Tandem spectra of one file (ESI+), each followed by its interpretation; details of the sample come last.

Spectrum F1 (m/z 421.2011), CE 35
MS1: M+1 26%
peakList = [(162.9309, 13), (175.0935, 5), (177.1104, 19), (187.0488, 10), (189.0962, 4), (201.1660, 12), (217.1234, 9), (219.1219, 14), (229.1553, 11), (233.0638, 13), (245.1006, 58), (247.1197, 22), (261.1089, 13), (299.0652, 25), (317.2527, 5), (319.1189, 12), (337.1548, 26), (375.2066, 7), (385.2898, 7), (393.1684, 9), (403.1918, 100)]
Best ion formula, uncertain: C26H29O5+. Much of the strong signal is not assigned to this ion. Retention 94.5 min.

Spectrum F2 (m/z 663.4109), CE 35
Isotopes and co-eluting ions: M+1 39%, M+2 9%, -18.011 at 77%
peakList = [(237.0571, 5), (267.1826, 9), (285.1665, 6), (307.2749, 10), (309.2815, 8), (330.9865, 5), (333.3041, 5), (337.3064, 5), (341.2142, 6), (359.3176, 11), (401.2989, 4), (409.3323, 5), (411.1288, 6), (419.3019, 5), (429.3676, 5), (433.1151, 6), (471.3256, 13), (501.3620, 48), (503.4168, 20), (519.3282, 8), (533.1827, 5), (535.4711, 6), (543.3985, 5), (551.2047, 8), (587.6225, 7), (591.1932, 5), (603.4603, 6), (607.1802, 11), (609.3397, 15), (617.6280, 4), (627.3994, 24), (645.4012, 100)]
Tentative formulas, best first: C29H65N2O10P2+ 0.46. Neutral losses: H2O to 645.4012. Retention 94.6 min.

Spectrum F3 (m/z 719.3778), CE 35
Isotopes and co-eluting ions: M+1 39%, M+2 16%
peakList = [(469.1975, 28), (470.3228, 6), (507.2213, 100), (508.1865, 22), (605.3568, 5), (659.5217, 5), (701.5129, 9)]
Tentative formulas, best first: C34H59N2O12S+ 0.30. Retention 94.9 min.

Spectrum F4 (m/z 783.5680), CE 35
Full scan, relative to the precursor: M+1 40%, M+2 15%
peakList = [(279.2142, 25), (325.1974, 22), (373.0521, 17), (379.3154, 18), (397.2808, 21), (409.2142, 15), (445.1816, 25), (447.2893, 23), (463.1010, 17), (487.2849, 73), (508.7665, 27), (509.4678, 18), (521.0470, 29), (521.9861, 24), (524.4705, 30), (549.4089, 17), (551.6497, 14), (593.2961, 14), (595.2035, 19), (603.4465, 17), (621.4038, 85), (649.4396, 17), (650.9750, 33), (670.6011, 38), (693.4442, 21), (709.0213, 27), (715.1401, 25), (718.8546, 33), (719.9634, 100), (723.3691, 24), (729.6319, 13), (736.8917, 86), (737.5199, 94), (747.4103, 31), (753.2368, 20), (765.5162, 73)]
Best ion formula, uncertain: C44H81NO8P+. What was isolated is the M+1 isotope of that ion. Retention 94.9 min.

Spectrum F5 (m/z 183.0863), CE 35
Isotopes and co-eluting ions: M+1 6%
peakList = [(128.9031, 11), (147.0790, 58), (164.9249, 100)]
Best ion formula, uncertain: C6H15O6+. This scan alone may not settle the call. Much of the strong signal is not assigned to this ion. Retention 95.0 min.

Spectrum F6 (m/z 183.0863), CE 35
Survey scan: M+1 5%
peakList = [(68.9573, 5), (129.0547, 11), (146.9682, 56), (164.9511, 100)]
Best ion formula, uncertain: C6H15O6+. Much of the strong signal is not assigned to this ion. Retention 95.0 min.

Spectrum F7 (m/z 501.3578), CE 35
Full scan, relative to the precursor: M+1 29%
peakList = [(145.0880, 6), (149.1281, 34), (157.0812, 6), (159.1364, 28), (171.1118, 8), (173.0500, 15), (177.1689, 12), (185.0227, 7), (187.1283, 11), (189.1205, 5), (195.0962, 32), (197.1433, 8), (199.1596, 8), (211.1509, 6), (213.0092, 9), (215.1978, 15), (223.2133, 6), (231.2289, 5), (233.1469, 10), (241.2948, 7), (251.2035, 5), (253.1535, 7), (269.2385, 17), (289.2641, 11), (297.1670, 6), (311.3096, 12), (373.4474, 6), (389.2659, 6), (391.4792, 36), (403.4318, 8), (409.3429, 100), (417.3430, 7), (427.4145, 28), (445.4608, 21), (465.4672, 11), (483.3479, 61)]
Neutral losses: H2O to 483.3479. Retention 95.4 min.

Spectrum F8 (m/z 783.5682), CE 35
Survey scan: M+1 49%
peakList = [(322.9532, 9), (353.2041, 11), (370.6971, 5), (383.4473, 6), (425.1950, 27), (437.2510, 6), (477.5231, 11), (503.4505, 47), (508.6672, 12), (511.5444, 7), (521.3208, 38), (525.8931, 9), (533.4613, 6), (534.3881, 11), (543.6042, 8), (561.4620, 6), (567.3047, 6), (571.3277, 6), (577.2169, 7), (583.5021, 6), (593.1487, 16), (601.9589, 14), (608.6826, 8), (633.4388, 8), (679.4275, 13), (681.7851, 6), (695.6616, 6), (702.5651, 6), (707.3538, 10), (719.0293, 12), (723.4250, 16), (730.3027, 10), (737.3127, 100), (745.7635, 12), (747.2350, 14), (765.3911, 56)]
Best ion formula, uncertain: C44H81NO8P+. What was isolated is the M+1 isotope of that ion. Retention 95.5 min.

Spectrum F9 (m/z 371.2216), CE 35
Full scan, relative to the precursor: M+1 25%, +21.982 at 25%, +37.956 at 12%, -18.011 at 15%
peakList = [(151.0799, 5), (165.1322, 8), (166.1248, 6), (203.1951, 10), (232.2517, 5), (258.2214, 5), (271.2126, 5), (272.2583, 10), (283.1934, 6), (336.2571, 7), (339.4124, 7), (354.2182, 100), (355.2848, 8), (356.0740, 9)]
Best ion formula, uncertain: C23H31O4+. Confidence 0.59. Retention 95.8 min.
Fragment ions: 354.2182 C23H30O3+•

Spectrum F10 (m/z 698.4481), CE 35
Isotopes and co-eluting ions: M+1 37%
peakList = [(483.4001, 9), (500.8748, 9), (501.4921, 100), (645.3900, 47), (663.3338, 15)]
Tentative formulas, best first: C37H64NO11+ 0.48. Retention 95.8 min.

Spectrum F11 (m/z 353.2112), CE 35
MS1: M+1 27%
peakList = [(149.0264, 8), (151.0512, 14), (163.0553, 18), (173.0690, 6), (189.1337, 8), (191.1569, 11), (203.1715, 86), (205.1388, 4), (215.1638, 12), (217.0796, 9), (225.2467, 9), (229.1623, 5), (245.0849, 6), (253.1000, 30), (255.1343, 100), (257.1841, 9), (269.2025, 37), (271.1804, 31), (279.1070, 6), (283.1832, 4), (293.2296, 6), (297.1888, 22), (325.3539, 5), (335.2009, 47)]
Best ion formula, uncertain: C23H29O3+. Much of the strong signal is not assigned to this ion. Retention 95.9 min.

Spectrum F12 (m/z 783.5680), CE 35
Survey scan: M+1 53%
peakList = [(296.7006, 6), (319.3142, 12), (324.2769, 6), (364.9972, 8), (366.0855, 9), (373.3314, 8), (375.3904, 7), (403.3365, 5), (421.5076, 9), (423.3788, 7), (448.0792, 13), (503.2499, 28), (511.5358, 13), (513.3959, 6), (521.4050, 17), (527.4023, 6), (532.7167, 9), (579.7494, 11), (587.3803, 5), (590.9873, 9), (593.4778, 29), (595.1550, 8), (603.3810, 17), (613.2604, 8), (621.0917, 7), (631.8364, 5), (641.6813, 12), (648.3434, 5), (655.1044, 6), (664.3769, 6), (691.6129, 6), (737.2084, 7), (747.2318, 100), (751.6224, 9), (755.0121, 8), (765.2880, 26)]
Best ion formula, uncertain: C44H81NO8P+. What was isolated is the M+1 isotope of that ion. Retention 95.9 min.

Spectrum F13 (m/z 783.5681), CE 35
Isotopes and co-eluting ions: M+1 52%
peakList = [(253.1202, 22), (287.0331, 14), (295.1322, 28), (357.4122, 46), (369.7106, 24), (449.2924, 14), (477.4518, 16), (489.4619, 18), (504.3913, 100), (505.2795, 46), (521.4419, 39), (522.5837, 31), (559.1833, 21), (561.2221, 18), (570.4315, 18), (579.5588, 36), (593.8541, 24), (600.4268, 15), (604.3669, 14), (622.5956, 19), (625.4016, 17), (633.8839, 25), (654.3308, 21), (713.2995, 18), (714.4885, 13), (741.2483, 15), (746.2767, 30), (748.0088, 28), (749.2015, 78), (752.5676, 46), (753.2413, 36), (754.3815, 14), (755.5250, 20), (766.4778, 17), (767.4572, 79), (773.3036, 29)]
Best ion formula, uncertain: C44H81NO8P+. What was isolated is the M+1 isotope of that ion. Retention 96.0 min.

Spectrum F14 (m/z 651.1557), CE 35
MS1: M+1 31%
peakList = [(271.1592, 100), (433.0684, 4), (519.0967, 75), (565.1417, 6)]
Tentative formulas, best first: C21H37N2O17P2+ 0.32. Retention 96.7 min.

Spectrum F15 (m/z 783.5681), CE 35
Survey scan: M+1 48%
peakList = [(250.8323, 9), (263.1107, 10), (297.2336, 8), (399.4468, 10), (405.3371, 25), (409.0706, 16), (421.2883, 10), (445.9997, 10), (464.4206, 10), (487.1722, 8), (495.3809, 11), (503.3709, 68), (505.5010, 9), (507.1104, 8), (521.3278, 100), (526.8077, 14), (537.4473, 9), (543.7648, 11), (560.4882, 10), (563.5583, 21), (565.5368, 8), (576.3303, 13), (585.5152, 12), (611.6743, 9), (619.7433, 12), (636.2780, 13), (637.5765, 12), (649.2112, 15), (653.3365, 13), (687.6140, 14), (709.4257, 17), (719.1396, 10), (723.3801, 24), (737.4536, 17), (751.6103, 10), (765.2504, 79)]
Best ion formula, uncertain: C44H81NO8P+. What was isolated is the M+1 isotope of that ion. Retention 96.8 min.

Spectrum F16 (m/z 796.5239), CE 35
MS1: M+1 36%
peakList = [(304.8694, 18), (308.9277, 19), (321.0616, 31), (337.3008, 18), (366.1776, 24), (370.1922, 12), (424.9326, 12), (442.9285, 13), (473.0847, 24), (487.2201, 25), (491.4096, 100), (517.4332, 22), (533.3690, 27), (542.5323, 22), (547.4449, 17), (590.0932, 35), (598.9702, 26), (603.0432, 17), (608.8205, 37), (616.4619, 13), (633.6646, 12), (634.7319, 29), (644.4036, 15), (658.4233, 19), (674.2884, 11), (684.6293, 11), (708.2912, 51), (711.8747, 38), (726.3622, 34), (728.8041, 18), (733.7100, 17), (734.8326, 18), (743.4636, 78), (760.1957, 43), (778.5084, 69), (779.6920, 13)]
Best ion formula, uncertain: C42H80KNO8P+. Another ion of the same compound would help confirm this. Retention 96.8 min.

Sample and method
Listed for the study as a whole: Petroselinum crispum, blank sample
Acquired on: LTQ-FT (Thermo Fisher Scientific)
Sample: treatment: greenhouse grown, 15N labeled; tissue: shoot; organism: Petroselinum crispum; cultivar: Paramount
Dataset: LC-MS analysis of parsley
